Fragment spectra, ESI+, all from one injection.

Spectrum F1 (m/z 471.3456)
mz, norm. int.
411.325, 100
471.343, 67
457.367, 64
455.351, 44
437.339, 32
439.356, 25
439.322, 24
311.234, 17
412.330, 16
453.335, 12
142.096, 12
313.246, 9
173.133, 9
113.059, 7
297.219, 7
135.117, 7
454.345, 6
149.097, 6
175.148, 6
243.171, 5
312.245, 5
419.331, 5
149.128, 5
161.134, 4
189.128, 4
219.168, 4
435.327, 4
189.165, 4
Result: Tentative composition C30H47O4+. Eluted at 576 s.

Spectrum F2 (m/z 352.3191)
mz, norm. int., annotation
335.294, 100, C22H39O2+
142.159, 66, C9H20N+
352.320, 38, C22H42NO2+ (precursor)
271.244, 33, 
210.186, 32, 
156.173, 25, C10H22N+
81.069, 22, C6H9+
95.085, 22, C7H11+
109.101, 20, C8H13+
123.117, 20, C9H15+
212.201, 17, 
149.133, 16, 
198.182, 16, 
196.171, 13, 
209.153, 13, C13H21O2+
334.310, 13, C22H40NO+
135.118, 13, 
336.298, 12, 
161.132, 12, 
175.148, 11, C13H19+
173.131, 11, C13H17+
107.084, 11, C8H11+
195.136, 10, C12H19O2+
163.145, 10, 
317.281, 10, C22H37O+
177.158, 9, 
181.158, 9, C12H21O+
141.129, 9, 
Result: C22H42NO2+; most likely C22H41NO2 as [M+H]+. No structure assigned. Confidence 0.83. Eluted at 572 s.

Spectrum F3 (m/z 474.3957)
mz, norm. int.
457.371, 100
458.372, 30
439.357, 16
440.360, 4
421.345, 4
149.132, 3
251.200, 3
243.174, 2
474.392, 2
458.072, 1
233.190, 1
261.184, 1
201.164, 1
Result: C30H52NO3+; most likely C30H48O3 as [M+NH4]+. No structure assigned. Eluted at 573 s.

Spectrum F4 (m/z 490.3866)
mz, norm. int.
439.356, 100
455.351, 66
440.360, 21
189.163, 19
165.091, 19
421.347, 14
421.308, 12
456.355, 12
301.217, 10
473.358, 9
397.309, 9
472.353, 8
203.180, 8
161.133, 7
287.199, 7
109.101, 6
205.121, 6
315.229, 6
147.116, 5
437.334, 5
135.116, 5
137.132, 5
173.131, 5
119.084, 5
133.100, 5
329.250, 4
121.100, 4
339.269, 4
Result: Ion formula C30H52NO4+; adduct and structure open. Eluted at 577 s.

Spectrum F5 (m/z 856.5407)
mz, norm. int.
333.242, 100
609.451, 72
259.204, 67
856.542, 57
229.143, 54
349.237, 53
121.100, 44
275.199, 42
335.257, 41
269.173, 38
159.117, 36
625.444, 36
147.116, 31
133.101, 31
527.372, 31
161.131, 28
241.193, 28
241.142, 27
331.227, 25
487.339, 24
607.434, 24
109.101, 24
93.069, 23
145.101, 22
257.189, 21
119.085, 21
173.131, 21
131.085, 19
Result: Low-mass fragments fit 173.131 C13H17+, 159.117 C12H15+, 147.116 C11H15+, 145.101 C11H13+, 131.085 C10H11+, 119.085 C9H11+, 109.101 C8H13+, 93.069 C7H9+. Eluted at 577 s.

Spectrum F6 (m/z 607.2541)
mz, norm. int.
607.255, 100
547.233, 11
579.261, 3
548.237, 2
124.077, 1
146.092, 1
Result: Mass differences fit CO to 579.261, C2H4O2 to 547.233. Eluted at 571 s.

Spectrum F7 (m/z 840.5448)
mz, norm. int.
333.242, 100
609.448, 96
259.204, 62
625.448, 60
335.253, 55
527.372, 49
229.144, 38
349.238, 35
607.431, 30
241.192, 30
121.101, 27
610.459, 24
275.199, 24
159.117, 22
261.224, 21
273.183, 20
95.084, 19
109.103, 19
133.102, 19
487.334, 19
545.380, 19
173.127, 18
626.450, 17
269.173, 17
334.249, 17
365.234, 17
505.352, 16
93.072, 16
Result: Unknown. Eluted at 574 s.

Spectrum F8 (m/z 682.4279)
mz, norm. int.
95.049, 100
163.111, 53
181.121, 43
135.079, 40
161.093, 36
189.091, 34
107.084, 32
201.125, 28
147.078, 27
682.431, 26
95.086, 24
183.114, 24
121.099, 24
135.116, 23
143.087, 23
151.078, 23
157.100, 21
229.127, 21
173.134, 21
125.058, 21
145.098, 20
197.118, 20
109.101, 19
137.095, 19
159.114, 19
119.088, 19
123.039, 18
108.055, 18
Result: Low-mass fragments fit 163.111 C11H15O+, 157.100 C12H13+, 135.116 C10H15+, 109.101 C8H13+, 95.086 C7H11+, 95.049 C6H7O+. Eluted at 579 s.

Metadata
Sample origin: Euphorbia lathyris
Acquired on: Maxis II q-TOF
Preparation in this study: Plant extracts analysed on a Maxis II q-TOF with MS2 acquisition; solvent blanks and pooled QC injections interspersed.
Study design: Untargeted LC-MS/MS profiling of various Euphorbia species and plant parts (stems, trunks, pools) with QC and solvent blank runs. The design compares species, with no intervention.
Title: Various plant parts
MassIVE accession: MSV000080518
